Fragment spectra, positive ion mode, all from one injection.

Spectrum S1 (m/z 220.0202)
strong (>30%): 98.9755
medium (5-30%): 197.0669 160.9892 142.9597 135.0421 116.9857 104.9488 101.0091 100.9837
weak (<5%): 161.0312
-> Likely inorganic or metal-containing ion. Estimated probability 0.80. RT = 887 s

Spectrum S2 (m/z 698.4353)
strong (>30%): 698.4354 [precursor] 639.3630 [C32H57NaO9P+ (C3H9N lost)] 516.3740 515.3698
medium (5-30%): 640.3669 517.3769 493.3894 [C30H53O5+] 184.0723 146.9816 [C2H5NaO4P+] 86.0965 [C5H12N+]
-> Ion formula probably C35H66NNaO9P+. RT = 480 s

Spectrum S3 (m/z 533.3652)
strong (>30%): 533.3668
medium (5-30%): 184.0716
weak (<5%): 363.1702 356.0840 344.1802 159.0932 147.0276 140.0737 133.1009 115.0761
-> Unassigned. RT = 395 s

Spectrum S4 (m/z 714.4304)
strong (>30%): 714.4327 [precursor] 655.3587 [C32H57NaO10P+ (C3H9N lost)] 532.3691 531.3644
medium (5-30%): 656.3655 [C32H58NaO10P+•] 534.3817 184.0727 148.0526 146.9813 [C2H5NaO4P+] 86.0979
-> Ion formula probably C35H66NNaO10P+. RT = 446 s

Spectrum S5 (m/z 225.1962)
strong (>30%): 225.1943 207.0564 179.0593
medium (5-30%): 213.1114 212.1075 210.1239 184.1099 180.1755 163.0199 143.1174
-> Losses from the precursor: CH3NO to 180.1755. RT = 304 s

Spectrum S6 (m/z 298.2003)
strong (>30%): 197.1526 [C12H21O2+] 102.0553 [C4H8NO2+]
medium (5-30%): 198.1564 155.1443 113.0585 [C6H9O2+] 95.0873 85.1023 81.0723 74.0243 [C2H4NO2+] 71.0867
-> Tentatively 3-oxo-C12 homoserine lactone, CCCCCCCCCC(=O)CC(=O)NC1CCOC1=O (C16H27NO4, [M+H]+). Class: Carboxylic acids and derivatives. This scan alone may not settle the call. Estimated probability 0.53. RT = 360 s.
Candidates for C16H27NO4 [M+H]+, with the chance of each: 3-oxo-C12 homoserine lactone, CCCCCCCCCC(=O)CC(=O)NC1CCOC1=O 0.53 | other 0.47

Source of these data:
Instrument: impact
Time: 72 h
Run type: medium control
Medium: SCFM3 artificial sputum medium
Setting: static 24-well plate, 37 C
Dataset: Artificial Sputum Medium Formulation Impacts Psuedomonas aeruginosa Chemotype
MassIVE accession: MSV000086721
